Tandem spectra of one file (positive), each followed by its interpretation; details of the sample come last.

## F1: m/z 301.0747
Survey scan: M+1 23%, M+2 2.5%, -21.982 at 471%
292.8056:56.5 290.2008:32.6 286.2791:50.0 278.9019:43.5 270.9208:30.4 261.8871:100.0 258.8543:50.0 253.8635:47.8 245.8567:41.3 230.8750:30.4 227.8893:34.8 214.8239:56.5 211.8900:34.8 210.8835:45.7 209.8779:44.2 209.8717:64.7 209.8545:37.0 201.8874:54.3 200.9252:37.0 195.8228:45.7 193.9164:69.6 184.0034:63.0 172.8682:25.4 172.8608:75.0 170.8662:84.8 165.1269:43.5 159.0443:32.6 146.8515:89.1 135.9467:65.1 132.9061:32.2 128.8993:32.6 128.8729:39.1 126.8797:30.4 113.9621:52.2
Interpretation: The ion is C18H15NaOP+. This ion alone may not settle the call. Much of the strong signal is not assigned to this ion. RT = 17.5 min Energy setting: 15.

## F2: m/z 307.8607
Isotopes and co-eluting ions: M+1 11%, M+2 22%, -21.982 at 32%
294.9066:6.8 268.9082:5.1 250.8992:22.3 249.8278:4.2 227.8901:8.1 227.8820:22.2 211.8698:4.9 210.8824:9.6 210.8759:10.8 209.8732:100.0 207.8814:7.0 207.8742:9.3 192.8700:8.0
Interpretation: Reads as inorganic or metal-containing ion. RT = 16.3 min Energy setting: 15.

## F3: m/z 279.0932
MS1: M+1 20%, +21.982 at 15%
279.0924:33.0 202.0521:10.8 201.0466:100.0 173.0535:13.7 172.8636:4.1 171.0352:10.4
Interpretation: Likely Triphenylphosphine oxide, O=P(c1ccccc1)(c1ccccc1)c1ccccc1 (C18H15OP, [M+H]+). Class: Benzene and substituted derivatives. This scan alone may not settle the call. RT = 16.4 min Energy setting: 15.
Chance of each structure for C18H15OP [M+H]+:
  Triphenylphosphine oxide, O=P(c1ccccc1)(c1ccccc1)c1ccccc1: 78%
  something else: 22%
Fragment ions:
  279.0924 C18H16OP+ precursor
  201.0466 C12H10OP+ (*P(=O)(c1ccccc1)c1ccccc1)

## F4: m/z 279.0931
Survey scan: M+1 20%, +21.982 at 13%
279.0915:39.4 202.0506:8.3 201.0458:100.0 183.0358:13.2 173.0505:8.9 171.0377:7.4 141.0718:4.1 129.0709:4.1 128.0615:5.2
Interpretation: Tentatively Triphenylphosphine oxide, O=P(c1ccccc1)(c1ccccc1)c1ccccc1 (C18H15OP, [M+H]+). Class: Benzene and substituted derivatives. This scan alone may not settle the call. RT = 16.7 min Energy setting: 15.
Chance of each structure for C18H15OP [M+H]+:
  Triphenylphosphine oxide, O=P(c1ccccc1)(c1ccccc1)c1ccccc1: 68%
  5-phenyl-8,9-dihydrobenzo[b]phosphindole 5-oxide, O=P1(c2ccccc2)C2=C(CCC=C2)c2ccccc21: 3%
  something else: 29%
Fragment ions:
  279.0915 C18H16OP+ precursor
  201.0458 C12H10OP+ (C6H6 lost)

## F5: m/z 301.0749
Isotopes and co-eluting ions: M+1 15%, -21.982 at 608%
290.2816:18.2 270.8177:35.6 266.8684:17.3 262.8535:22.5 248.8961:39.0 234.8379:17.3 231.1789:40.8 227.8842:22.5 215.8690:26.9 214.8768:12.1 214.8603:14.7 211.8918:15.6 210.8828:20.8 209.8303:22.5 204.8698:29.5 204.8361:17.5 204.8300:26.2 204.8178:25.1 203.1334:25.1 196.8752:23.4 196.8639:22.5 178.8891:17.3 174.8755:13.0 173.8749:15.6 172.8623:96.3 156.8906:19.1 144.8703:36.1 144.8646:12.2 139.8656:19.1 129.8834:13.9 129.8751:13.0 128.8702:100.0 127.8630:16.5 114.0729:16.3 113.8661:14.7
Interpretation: The ion is C18H15NaOP+. This ion alone may not settle the call. Much of the strong signal is not assigned to this ion. RT = 16.9 min Energy setting: 15.

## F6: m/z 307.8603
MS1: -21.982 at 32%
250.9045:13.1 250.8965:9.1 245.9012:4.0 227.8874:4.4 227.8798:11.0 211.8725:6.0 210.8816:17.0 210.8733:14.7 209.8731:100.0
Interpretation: Reads as inorganic or metal-containing ion. RT = 17.4 min Energy setting: 15.

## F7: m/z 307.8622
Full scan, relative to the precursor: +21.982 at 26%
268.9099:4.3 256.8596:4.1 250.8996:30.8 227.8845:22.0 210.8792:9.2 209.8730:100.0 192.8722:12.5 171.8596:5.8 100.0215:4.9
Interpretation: Reads as inorganic or metal-containing ion. RT = 17.1 min Energy setting: 15.

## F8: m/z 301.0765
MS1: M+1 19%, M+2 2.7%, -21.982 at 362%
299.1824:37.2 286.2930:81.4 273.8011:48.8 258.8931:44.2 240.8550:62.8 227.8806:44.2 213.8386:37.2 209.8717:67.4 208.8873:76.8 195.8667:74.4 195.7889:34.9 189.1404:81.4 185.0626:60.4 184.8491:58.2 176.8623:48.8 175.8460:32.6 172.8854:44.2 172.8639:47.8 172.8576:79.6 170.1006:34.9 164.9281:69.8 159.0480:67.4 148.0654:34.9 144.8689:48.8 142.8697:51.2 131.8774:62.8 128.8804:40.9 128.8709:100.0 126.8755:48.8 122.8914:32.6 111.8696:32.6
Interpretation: Best ion formula, uncertain: C18H15NaOP+. This ion alone may not settle the call. Much of the strong signal is not assigned to this ion. RT = 17.1 min Energy setting: 15.

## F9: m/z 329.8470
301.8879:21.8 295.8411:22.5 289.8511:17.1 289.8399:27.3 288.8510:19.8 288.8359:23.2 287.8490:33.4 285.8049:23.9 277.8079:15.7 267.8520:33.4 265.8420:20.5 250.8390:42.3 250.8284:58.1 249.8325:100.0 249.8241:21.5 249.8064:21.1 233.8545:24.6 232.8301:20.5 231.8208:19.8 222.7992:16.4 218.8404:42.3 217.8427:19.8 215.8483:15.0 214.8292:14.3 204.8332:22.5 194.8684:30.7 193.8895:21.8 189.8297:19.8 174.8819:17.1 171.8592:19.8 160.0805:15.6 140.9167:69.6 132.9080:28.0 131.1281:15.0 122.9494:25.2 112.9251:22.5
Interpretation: No formula scored well. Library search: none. The spectrum may be mixed. RT = 17.3 min Energy setting: 15.

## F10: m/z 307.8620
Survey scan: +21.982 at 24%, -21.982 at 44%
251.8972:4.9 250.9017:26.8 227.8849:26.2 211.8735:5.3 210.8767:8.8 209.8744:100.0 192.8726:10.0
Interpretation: Reads as inorganic or metal-containing ion. RT = 16.8 min Energy setting: 15.

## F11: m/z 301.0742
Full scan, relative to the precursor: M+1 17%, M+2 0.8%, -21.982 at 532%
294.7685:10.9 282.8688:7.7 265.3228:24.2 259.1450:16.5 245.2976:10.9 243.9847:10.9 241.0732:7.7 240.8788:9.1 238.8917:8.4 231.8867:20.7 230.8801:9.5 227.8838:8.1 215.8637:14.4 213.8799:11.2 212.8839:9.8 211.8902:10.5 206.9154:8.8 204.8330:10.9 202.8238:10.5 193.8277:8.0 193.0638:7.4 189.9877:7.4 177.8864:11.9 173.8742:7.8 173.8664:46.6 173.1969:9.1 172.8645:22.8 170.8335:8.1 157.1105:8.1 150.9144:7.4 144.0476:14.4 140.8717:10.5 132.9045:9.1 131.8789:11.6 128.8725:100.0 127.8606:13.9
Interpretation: The ion is C18H15NaOP+. This ion alone may not settle the call. Much of the strong signal is not assigned to this ion. RT = 16.6 min Energy setting: 15.

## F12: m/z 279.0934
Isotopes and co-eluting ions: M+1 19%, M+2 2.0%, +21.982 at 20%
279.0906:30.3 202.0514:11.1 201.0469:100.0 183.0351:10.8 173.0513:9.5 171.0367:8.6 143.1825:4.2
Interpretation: C18H16OP+; most likely C18H15OP as [M+H]+. No structure assigned. Class: Benzene and substituted derivatives. This scan alone may not settle the call. RT = 17.0 min Energy setting: 15.
Chance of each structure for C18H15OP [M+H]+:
  Triphenylphosphine oxide, O=P(c1ccccc1)(c1ccccc1)c1ccccc1: 10%
  something else: 90%
Fragment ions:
  279.0906 C18H16OP+ precursor
  201.0469 C12H10OP+ (C6H6 lost)

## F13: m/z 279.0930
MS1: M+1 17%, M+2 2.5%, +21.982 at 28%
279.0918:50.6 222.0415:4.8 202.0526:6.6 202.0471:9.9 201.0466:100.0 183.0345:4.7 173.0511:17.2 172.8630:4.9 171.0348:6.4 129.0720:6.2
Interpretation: Tentatively Triphenylphosphine oxide, O=P(c1ccccc1)(c1ccccc1)c1ccccc1 (C18H15OP, [M+H]+). Class: Benzene and substituted derivatives. This scan alone may not settle the call. RT = 15.9 min Energy setting: 15.
Chance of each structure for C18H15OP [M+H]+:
  Triphenylphosphine oxide, O=P(c1ccccc1)(c1ccccc1)c1ccccc1: 54%
  5-phenyl-8,9-dihydrobenzo[b]phosphindole 5-oxide, O=P1(c2ccccc2)C2=C(CCC=C2)c2ccccc21: 6%
  2-diphenylphosphanylphenol, Oc1ccccc1P(c1ccccc1)c1ccccc1: 5%
  something else: 35%
Fragment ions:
  279.0918 C18H16OP+ precursor
  201.0466 C12H10OP+ (C6H6 lost)

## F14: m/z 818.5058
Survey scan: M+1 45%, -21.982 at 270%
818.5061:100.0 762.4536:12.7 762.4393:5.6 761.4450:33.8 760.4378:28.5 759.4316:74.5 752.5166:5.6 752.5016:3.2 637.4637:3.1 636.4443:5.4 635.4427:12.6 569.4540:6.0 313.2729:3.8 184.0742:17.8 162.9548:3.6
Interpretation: Probably PC 36:5, C44H78NO8P, as [M+K]+. This ion alone may not settle the call. RT = 15.7 min Energy setting: 15.
Fragment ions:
  818.5061 C44H78KNO8P+ precursor
  759.4316 C41H69KO8P+ (C3H9N lost)
  752.5016 C40H76KNO7P+ (C4H2O lost)
  313.2729 C19H37O3+
  162.9548 C2H5KO4P+

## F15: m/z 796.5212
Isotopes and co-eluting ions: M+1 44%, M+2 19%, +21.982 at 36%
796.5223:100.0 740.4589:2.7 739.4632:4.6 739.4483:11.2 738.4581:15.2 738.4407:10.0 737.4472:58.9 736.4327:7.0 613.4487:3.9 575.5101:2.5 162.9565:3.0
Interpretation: Probably PC 34:2, C42H80NO8P, as [M+K]+. This ion alone may not settle the call. RT = 15.8 min Energy setting: 15.
Fragment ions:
  796.5223 C42H80KNO8P+ precursor
  740.4589 C38H72KNO8P+ (C4H8 lost)
  738.4581 C39H72KO8P+•
  737.4472 C39H71KO8P+ (C3H9N lost)
  162.9565 C2H5KO4P+

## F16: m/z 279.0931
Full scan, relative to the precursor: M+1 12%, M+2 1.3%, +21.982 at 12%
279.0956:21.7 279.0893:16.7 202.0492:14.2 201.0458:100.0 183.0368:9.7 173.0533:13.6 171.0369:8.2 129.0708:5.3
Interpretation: Tentatively Triphenylphosphine oxide, O=P(c1ccccc1)(c1ccccc1)c1ccccc1 (C18H15OP, [M+H]+). Class: Benzene and substituted derivatives. This scan alone may not settle the call. RT = 17.3 min Energy setting: 15.
Chance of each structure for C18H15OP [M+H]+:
  Triphenylphosphine oxide, O=P(c1ccccc1)(c1ccccc1)c1ccccc1: 70%
  something else: 30%
Fragment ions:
  279.0956 C18H16OP+ precursor
  201.0458 C12H10OP+ (C6H6 lost)

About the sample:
Acquired on: Waters SYNAPT G2-S
